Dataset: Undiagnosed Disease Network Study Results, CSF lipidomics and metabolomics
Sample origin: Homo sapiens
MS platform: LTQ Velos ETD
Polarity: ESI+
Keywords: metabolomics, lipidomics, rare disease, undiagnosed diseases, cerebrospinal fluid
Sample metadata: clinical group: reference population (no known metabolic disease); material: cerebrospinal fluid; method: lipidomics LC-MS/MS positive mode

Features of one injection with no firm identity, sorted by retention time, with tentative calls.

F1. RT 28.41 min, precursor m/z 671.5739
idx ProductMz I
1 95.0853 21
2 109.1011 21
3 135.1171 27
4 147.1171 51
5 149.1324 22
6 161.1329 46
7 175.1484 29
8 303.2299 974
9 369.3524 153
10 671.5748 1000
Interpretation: A weak lead: CE 18:2, C45H76O2, [M+Na]+.
Peak assignments: 671.5748 precursor | 369.3524 C27H45+ | 303.2299 C18H32NaO2+ | 161.1329 C12H17+ | 147.1171 C11H15+

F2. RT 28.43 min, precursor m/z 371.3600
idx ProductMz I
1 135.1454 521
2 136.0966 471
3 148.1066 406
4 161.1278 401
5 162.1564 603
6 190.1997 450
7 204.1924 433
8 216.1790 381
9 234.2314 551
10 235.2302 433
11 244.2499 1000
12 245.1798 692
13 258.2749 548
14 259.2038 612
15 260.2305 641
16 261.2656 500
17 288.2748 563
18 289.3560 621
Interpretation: Small ions: 136.0966 C5H14NO3+.

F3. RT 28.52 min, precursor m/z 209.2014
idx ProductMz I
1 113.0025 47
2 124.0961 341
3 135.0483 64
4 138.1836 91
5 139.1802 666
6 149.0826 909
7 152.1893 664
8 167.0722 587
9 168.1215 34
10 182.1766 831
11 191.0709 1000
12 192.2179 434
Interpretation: The ion is C13H25N2+. A better scan would help confirm this.

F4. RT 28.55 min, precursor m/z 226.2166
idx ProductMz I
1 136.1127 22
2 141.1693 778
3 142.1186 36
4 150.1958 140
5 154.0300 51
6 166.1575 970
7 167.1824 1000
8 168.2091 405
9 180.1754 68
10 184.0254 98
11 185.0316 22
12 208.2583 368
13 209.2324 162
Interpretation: Tentative composition C14H28NO+. A better scan would help confirm this.

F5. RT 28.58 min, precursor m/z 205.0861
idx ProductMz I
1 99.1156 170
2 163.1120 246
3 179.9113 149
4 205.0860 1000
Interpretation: Tentative composition C12H13O3+.

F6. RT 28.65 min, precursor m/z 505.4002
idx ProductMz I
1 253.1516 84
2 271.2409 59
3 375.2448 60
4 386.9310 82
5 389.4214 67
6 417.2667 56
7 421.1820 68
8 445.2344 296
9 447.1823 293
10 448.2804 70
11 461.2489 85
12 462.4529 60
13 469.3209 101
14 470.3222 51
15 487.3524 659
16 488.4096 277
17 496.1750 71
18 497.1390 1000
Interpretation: Tentative composition C30H53N2O4+. A better scan would help confirm this. Much of the strong signal is not assigned to this ion.

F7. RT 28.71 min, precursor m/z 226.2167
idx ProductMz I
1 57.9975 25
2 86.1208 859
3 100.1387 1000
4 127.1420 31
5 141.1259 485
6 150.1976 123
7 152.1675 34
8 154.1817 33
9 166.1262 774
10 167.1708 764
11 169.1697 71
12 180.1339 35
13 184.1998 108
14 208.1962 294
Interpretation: Tentative composition C14H28NO+. A better scan would help confirm this. Much of the strong signal is not assigned to this ion.

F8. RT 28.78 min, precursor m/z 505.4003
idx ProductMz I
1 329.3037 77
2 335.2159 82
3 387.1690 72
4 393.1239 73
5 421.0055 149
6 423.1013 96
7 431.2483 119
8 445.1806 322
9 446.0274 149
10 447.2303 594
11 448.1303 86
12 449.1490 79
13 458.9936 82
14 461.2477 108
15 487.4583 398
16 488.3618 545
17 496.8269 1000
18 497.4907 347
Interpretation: Tentative composition C30H53N2O4+. A better scan would help confirm this.

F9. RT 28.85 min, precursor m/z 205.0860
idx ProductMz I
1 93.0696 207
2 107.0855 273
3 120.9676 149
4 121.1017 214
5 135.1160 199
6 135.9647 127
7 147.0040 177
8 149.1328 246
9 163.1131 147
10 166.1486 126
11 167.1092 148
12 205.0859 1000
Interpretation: Tentative composition C12H13O3+.

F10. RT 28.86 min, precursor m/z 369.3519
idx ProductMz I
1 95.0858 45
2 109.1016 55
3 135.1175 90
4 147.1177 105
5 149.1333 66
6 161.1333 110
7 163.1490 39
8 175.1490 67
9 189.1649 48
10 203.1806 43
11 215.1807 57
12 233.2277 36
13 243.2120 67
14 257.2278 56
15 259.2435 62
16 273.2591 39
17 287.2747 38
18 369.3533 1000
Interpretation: [M+H-H2O]+ of C27H46O; best candidate, uncertain: Cholesterol, CC(C)CCCC(C)C1CCC2C3CC=C4CC(O)CCC4(C)C3CCC12C. Likely class: Steroids and steroid derivatives.
Peak assignments: 369.3533 precursor | 243.2120 C18H27+ | 215.1807 C16H23+ | 203.1806 C15H23+ | 189.1649 C14H21+ | 175.1490 C13H19+ | 163.1490 C12H19+ | 161.1333 C12H17+ | 149.1333 C11H17+ | 147.1177 C11H15+ | 135.1175 C10H15+ | 109.1016 C8H13+ | 95.0858 C7H11+
Structure candidates for C27H46O [M+H-H2O]+, most likely first: 61% Cholesterol, CC(C)CCCC(C)C1CCC2C3CC=C4CC(O)CCC4(C)C3CCC12C | 39% not listed

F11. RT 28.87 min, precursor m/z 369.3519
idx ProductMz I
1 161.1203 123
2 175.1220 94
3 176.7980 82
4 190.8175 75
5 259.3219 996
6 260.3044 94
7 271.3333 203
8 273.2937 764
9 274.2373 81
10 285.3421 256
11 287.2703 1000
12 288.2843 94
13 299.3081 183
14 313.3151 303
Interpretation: The ion is C27H45+. A better scan would help confirm this. Much of the strong signal is not assigned to this ion.

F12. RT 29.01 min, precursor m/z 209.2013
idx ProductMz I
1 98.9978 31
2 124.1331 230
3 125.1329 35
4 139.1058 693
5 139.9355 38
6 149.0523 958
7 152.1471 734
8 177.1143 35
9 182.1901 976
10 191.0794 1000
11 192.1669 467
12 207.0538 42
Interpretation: The ion is C13H25N2+. A better scan would help confirm this.

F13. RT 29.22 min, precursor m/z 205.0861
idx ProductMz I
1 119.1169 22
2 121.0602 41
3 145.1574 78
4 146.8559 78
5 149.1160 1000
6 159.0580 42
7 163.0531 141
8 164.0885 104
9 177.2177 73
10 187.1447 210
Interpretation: Tentative composition C12H13O3+. A better scan would help confirm this. Much of the strong signal is not assigned to this ion.

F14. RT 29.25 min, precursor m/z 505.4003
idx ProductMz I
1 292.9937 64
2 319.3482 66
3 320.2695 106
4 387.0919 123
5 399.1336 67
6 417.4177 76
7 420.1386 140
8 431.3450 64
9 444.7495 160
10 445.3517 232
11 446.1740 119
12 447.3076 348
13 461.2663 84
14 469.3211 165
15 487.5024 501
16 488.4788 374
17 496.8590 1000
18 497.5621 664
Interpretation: Tentative composition C30H53N2O4+. A better scan would help confirm this. Much of the strong signal is not assigned to this ion.

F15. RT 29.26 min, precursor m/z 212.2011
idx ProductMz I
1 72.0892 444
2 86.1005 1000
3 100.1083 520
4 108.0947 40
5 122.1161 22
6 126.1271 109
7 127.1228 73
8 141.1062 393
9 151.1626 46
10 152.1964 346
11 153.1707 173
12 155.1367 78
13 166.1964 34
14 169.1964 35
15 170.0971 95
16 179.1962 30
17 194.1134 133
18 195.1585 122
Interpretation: Tentative composition C13H26NO+. A better scan would help confirm this. Much of the strong signal is not assigned to this ion.

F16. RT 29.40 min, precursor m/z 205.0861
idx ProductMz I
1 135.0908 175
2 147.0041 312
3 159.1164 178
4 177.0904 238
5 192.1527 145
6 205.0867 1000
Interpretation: Tentative composition C12H13O3+.

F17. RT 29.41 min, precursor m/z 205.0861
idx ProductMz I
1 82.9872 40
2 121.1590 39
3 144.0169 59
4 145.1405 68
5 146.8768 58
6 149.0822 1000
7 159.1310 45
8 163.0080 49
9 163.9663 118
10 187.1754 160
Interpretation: Tentative composition C12H13O3+. A better scan would help confirm this. Much of the strong signal is not assigned to this ion.

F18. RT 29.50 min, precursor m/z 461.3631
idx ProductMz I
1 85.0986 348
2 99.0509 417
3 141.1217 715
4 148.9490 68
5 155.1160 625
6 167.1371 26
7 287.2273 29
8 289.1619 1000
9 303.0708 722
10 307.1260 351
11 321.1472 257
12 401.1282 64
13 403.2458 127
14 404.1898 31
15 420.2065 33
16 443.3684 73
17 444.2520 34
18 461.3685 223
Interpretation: Tentative composition C29H49O4+. A better scan would help confirm this. Much of the strong signal is not assigned to this ion.

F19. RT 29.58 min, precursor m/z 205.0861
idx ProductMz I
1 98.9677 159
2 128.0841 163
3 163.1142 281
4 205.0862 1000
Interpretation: Tentative composition C12H13O3+.

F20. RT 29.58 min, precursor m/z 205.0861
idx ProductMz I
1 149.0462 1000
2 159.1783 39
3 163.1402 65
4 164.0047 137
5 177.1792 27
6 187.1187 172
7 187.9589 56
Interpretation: Likely siloxane background ion. A better scan would help confirm this.

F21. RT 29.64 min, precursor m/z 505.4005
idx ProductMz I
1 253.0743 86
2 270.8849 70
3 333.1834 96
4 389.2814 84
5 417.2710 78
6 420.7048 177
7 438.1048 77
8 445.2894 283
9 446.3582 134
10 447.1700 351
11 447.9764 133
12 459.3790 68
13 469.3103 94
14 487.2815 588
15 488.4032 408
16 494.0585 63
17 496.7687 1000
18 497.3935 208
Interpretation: Tentative composition C30H53N2O4+. A better scan would help confirm this.

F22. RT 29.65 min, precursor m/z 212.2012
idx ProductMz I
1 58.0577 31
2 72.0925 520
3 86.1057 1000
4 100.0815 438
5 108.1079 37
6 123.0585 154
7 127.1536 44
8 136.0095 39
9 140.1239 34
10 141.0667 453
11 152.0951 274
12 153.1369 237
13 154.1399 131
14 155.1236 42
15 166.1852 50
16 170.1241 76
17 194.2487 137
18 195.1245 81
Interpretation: Tentative composition C13H26NO+. Much of the strong signal is not assigned to this ion.

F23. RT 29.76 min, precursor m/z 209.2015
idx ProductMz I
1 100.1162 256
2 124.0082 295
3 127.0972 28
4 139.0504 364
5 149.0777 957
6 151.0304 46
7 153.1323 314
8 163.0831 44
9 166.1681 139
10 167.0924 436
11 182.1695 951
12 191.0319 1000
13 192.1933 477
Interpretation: The ion is C13H25N2+. A better scan would help confirm this.

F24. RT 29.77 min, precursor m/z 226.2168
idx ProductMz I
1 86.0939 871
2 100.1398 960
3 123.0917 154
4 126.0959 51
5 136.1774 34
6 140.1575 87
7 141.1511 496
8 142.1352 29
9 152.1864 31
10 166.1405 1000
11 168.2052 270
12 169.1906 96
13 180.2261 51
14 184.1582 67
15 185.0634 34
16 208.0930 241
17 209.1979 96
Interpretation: Tentative composition C14H28NO+. A better scan would help confirm this. Much of the strong signal is not assigned to this ion.

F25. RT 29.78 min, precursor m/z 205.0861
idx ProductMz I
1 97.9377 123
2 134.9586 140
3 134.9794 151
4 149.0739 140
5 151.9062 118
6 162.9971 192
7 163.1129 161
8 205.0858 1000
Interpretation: The ion is C12H13O3+. A better scan would help confirm this.
